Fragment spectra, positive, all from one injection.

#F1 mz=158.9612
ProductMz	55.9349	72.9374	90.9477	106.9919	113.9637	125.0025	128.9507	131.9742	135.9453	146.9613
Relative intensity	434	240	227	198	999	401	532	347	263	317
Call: Reads as inorganic or metal-containing ion. (p = 0.80). Observed at 47 s.

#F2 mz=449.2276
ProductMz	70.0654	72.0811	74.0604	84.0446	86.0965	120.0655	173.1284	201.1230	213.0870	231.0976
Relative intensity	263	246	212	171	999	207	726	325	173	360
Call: Formula candidates: C23H33N2O7+ (100% of fragment height). Low-mass fragments fit 86.0965 C5H12N+, 84.0446 C4H6NO+, 74.0604 C3H8NO+, 72.0811 C4H10N+, 70.0654 C4H8N+. Observed at 46 s.

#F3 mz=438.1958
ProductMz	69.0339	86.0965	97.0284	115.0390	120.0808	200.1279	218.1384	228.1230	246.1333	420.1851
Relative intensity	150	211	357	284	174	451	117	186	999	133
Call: Formula candidates: C18H32NO11+ (92% of fragment height); C22H32NO6S+ (96% of fragment height). Assuming C18H32NO11+: assigned ions: 420.1851 C18H30NO10+, 246.1333 C11H20NO5+, 228.1230 C11H18NO4+, 218.1384 C10H20NO4+, 200.1279 C10H18NO3+, 115.0390 C5H7O3+, 97.0284 C5H5O2+, 86.0965 C5H12N+, 69.0339 C4H5O+. Neutral losses: H2O to 420.1851. Observed at 44 s.

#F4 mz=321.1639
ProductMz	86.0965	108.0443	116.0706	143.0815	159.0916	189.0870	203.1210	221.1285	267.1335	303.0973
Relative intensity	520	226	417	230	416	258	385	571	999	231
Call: Likely formula C13H24N2O7 ([M+H]+, ion C13H25N2O7+). (p = 0.90). Observed at 44 s.
Assigned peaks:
  267.1335: C13H19N2O4+ loss of 3 H2O
  221.1285: C12H17N2O2+
  189.0870: C7H13N2O4+
  159.0916: C10H11N2+
  143.0815: C6H11N2O2+
  116.0706: C5H10NO2+
  108.0443: C6H6NO+
  86.0965: C5H12N+

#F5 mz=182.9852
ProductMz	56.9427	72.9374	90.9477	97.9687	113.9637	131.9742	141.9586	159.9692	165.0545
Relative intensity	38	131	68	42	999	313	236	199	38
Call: Reads as inorganic or metal-containing ion. (p = 0.80). Observed at 47 s.

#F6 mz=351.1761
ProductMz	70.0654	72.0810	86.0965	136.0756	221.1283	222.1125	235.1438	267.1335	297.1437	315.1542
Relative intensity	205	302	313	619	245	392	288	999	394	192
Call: Likely formula C14H26N2O8 ([M+H]+, ion C14H27N2O8+). Likely class: Carboxylic acids and derivatives. (p = 0.86). Observed at 44 s.
Ranked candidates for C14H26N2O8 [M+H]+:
  CC(C)CC(NC(=O)CNCC(=O)C(O)C(O)C(O)CO)C(=O)O (in silico): 0.10
  CCC(C)C(NC(=O)CNCC(=O)C(O)C(O)C(O)CO)C(=O)O (in silico): 0.03
  other: 0.87
Assigned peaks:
  315.1542: C14H23N2O6+ loss of 2 H2O
  297.1437: C14H21N2O5+ loss of 3 H2O
  267.1335: C13H19N2O4+ loss of CH8O4
  235.1438: C13H19N2O2+
  222.1125: C12H16NO3+
  221.1283: C12H17N2O2+
  136.0756: C8H10NO+
  86.0965: C5H12N+
  72.0810: C4H10N+
  70.0654: C4H8N+

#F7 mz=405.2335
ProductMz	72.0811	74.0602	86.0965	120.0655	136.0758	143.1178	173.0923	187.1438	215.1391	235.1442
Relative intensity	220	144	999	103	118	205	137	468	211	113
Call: Tentative composition C17H33N4O7+. (p = 0.68). Observed at 42 s.
Assigned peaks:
  215.1391: C10H19N2O3+
  187.1438: C9H19N2O2+
  173.0923: C7H13N2O3+
  143.1178: C7H15N2O+
  136.0758: C8H10NO+
  86.0965: C5H12N+
  74.0602: C3H8NO+
  72.0811: C4H10N+

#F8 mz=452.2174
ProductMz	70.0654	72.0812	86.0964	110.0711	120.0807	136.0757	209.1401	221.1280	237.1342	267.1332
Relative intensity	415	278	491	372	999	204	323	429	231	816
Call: Tentative composition C25H30N3O5+. (p = 0.54). Observed at 47 s.
Assigned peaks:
  267.1332: C13H19N2O4+
  221.1280: C12H17N2O2+
  209.1401: C12H19NO2+•
  136.0757: C8H10NO+
  110.0711: C5H8N3+
  86.0964: C5H12N+
  72.0812: C4H10N+
  70.0654: C4H8N+

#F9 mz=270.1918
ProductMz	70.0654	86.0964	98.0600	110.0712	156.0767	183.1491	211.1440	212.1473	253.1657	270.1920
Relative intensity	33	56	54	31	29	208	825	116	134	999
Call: Tentatively cyclo(L-Leu-Arg), CC(C)CC1NC(=O)C(CCCNC(=N)N)NC1=O or a related isomer (C12H23N5O2, [M+H]+). Likely class: Carboxylic acids and derivatives. (p = 0.51). Observed at 45 s.
Ranked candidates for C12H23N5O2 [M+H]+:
  cyclo(L-Leu-Arg), CC(C)CC1NC(=O)C(CCCNC(=N)N)NC1=O: 0.36
  CCC(C)C1NC(=O)C(CCCNC(=N)N)NC1=O (in silico): 0.08
  other: 0.56
Assigned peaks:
  270.1920: C12H24N5O2+ precursor
  253.1657: C12H21N4O2+ loss of NH3
  211.1440: C11H19N2O2+ loss of CH5N3
  183.1491: C10H19N2O+ loss of C2H5N3O
  98.0600: C5H8NO+
  86.0964: C5H12N+

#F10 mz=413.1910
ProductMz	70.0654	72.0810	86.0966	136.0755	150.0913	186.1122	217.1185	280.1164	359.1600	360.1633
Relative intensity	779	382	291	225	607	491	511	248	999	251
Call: Formula candidates: C19H29N2O8+ (96% of fragment height). Top candidate: [M+H]+ of C19H28N2O8. Assuming C19H29N2O8+: main product ions: 359.1600 C19H23N2O5+, 280.1164 C14H18NO5+, 217.1185 C9H17N2O4+, 186.1122 C9H16NO3+, 150.0913 C9H12NO+, 136.0755 C8H10NO+, 86.0966 C5H12N+, 72.0810 C4H10N+, 70.0654 C4H8N+. Neutral losses: 3 H2O to 359.1600. Observed at 45 s.

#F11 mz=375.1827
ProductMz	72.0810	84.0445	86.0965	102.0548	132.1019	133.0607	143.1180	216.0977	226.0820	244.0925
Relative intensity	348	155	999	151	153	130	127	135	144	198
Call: Low-mass fragments fit 143.1180 C7H15N2O+, 102.0548 C4H8NO2+, 86.0965 C5H12N+, 84.0445 C4H6NO+, 72.0810 C4H10N+. Observed at 46 s.

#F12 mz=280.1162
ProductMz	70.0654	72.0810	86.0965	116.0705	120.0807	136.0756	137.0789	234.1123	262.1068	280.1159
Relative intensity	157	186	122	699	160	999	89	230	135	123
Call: Tentative composition C14H18NO5+. This scan alone may not settle the call. (p = 0.86). Observed at 44 s.
Assigned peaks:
  280.1159: C14H18NO5+ precursor
  262.1068: C14H16NO4+ loss of H2O
  234.1123: C13H16NO3+ loss of CH2O2
  136.0756: C8H10NO+
  116.0705: C5H10NO2+
  86.0965: C5H12N+
  72.0810: C4H10N+
  70.0654: C4H8N+

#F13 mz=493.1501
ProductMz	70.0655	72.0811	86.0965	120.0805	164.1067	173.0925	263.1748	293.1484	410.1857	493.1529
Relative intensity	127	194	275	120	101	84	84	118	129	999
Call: Low-mass fragments fit 86.0965 C5H12N+, 72.0811 C4H10N+, 70.0655 C4H8N+. Observed at 46 s.

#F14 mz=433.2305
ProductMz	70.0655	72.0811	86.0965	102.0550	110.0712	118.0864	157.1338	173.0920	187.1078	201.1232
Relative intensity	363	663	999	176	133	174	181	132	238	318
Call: Likely formula C18H32N4O8 ([M+H]+, ion C18H33N4O8+). This scan alone may not settle the call. (p = 0.76). Observed at 47 s.
Assigned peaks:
  201.1232: C9H17N2O3+
  187.1078: C8H15N2O3+
  173.0920: C7H13N2O3+
  157.1338: C8H17N2O+
  118.0864: C5H12NO2+
  110.0712: C5H8N3+
  102.0550: C4H8NO2+
  86.0965: C5H12N+
  72.0811: C4H10N+
  70.0655: C4H8N+

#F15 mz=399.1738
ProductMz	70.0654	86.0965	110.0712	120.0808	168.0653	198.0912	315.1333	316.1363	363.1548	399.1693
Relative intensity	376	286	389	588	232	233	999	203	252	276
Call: Low-mass fragments fit 86.0965 C5H12N+, 70.0654 C4H8N+. Observed at 45 s.

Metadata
Species: Mus musculus
Acquired on: Q Exactive
Sample: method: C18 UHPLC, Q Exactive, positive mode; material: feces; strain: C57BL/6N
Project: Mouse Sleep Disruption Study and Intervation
Keywords: Sleep Disruption
